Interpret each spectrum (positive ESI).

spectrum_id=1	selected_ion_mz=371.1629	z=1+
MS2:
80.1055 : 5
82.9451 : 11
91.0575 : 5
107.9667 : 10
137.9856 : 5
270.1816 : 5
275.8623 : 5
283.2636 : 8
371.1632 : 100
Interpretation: Likely metal adduct ion. A better scan would help confirm this. (p = 0.80). RT = 12.2 min

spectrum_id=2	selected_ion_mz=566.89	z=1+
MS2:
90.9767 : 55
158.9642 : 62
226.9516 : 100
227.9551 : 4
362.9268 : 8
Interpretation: Likely inorganic or metal-containing ion. (p = 0.80). RT = 12.2 min

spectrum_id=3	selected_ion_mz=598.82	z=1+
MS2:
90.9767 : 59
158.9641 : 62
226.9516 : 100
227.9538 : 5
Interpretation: Likely inorganic or metal-containing ion. (p = 0.80). RT = 12.2 min

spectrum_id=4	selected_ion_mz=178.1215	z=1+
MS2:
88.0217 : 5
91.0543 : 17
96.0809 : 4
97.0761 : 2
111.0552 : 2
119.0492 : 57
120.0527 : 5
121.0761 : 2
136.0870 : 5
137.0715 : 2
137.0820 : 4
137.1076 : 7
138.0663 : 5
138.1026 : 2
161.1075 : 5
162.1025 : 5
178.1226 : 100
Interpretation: Small ions: 137.1076 C8H13N2+, 96.0809 C6H10N+, 91.0543 C7H7+. Formula: undetermined. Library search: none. RT = 12.2 min

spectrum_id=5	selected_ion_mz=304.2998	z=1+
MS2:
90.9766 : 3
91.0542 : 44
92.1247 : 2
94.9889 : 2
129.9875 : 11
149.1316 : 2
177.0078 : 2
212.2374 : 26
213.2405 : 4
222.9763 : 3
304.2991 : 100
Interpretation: Small ions: 91.0542 C7H7+. Formula: undetermined. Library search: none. RT = 12.2 min

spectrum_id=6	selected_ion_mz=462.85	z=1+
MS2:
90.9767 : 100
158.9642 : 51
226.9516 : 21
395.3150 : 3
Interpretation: Likely salt cluster ion: C4H8O10Cl2Na6K+. (p = 0.87). RT = 12.2 min

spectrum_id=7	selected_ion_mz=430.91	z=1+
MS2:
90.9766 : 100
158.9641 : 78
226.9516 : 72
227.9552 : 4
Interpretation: Likely inorganic or metal-containing ion. (p = 0.80). RT = 12.2 min

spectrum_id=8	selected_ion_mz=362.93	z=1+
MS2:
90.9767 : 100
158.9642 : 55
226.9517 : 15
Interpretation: Likely salt cluster ion: C2H9O10SNa6+. (p = 0.97). RT = 12.3 min

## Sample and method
Source given for the study: environmental samples
MS platform: Q Exactive
Preparation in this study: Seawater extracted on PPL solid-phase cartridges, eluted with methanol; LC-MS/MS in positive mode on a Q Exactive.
Material: seawater dissolved organic matter
Extract: PPL solid-phase extraction
Method: positive mode
Dataset: Marine DOM Hawaii K-Bay Survey
Tags: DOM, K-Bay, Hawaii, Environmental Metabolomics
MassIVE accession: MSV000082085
